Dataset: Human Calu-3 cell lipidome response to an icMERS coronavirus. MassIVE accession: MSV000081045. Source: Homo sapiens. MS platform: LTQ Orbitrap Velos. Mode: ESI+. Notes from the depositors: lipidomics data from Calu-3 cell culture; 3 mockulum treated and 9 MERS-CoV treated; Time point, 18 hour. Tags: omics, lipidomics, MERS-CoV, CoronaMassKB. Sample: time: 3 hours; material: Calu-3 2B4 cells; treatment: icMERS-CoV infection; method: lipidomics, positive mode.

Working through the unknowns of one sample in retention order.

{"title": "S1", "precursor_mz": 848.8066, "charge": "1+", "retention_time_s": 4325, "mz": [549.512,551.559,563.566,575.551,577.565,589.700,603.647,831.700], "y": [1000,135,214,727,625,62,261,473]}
Ion formula probably C54H106NO5+. A better scan would help confirm this.

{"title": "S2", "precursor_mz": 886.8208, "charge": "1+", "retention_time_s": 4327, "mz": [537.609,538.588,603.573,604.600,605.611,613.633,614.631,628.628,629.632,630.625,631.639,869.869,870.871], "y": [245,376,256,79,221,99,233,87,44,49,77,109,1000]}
Ion formula probably C57H108NO5+.

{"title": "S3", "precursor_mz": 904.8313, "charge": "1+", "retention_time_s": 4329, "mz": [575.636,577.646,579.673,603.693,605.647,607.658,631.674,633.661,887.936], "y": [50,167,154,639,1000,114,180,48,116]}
Ion formula probably C57H110NO6+. A better scan would help confirm this.

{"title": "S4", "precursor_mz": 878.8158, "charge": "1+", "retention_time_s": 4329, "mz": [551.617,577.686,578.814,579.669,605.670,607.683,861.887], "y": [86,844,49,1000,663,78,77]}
Ion formula probably C55H108NO6+. A better scan would help confirm this.

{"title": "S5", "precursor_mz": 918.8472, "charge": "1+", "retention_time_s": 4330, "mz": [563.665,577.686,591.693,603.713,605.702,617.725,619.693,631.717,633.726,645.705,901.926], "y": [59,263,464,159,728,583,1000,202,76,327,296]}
Ion formula probably C58H112NO6+.

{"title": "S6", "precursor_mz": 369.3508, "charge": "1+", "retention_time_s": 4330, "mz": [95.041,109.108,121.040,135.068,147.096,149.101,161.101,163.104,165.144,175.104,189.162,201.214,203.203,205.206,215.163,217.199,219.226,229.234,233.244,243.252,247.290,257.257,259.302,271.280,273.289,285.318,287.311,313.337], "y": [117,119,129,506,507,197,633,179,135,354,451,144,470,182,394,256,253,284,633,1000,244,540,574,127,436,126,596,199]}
Ion formula probably C27H45+. A better scan would help confirm this. Some main peaks are unassigned, so the spectrum may be mixed.

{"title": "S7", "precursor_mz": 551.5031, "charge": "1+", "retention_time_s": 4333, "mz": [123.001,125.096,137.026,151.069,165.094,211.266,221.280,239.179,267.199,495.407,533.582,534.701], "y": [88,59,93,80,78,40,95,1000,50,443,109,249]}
Ion formula C35H67O4+; adduct and structure open. Likely class: Glycerolipids. A better scan would help confirm this.
Fragment ions: 125.096 C8H13O+; 239.179 C18H23+

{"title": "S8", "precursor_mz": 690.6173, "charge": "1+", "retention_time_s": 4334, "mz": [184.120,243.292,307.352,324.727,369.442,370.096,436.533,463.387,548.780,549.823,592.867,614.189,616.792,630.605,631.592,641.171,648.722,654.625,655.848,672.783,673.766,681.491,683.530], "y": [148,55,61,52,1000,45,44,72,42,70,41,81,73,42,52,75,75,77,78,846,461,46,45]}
Ion formula probably C47H80NO2+. A better scan would help confirm this.

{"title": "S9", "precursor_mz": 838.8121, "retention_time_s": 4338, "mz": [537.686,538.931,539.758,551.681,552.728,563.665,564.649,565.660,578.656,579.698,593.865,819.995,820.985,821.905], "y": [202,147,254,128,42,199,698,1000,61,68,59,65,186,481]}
Ion formula probably C53H106NO5+. What was isolated is the M+2 isotope of that ion.

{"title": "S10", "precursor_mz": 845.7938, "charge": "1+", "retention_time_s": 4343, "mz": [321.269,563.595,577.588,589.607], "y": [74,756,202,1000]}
Ion formula probably C55H105O5+. A better scan would help confirm this.

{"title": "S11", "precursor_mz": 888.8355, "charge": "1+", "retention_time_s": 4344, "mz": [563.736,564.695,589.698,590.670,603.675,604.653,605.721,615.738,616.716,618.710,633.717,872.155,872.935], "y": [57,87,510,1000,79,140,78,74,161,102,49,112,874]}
Ion formula probably C57H110NO5+. A better scan would help confirm this.

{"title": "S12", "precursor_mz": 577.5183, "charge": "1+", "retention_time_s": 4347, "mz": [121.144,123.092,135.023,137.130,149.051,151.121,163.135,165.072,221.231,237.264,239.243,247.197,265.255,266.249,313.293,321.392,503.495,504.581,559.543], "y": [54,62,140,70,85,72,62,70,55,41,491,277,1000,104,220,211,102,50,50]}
Ion formula probably C37H69O4+. A better scan would help confirm this.

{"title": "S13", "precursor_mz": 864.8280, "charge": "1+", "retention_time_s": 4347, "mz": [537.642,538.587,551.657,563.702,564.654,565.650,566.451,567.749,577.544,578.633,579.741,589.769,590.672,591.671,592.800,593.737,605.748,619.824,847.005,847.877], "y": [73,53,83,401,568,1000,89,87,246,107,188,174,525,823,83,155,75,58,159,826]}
Ion formula probably C55H108NO5+. What was isolated is the M+2 isotope of that ion.

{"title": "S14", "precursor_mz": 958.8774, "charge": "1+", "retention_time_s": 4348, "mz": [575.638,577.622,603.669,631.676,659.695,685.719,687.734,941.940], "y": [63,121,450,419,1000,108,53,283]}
Ion formula probably C61H116NO6+. A better scan would help confirm this.
Fragment ions: 631.676 C44H87O+

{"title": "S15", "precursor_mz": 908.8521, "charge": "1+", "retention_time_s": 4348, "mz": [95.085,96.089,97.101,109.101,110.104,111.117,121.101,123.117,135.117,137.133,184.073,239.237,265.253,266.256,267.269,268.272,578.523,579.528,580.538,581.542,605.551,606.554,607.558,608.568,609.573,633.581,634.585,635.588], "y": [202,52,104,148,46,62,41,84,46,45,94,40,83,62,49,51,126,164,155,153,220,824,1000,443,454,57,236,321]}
Ion formula probably C57H112NO6+. What was isolated is the M+2 isotope of that ion.

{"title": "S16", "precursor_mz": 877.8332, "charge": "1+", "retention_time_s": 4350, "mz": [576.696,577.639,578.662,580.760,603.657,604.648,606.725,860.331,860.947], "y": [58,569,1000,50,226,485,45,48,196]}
Ion formula probably C55H109N2O5+. Another ion of the same compound would help confirm this.

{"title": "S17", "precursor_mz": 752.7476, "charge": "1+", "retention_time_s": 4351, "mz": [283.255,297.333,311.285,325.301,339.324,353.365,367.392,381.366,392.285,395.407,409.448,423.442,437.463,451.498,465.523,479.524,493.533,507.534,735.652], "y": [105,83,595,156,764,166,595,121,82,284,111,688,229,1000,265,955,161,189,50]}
Ion formula probably C48H98NO4+. A better scan would help confirm this.

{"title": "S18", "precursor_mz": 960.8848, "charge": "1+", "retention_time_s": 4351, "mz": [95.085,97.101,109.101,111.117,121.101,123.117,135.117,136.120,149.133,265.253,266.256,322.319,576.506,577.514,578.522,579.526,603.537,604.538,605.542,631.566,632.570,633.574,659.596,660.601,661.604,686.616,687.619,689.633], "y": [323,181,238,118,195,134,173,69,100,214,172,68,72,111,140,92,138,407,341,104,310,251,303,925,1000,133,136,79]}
Ion formula C61H116NO6+; adduct and structure open. What was isolated is the M+2 isotope of that ion.

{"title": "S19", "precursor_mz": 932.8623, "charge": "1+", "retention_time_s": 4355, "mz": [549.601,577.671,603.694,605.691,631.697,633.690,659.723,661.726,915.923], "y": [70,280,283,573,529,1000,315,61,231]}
Ion formula C59H114NO6+; adduct and structure open.
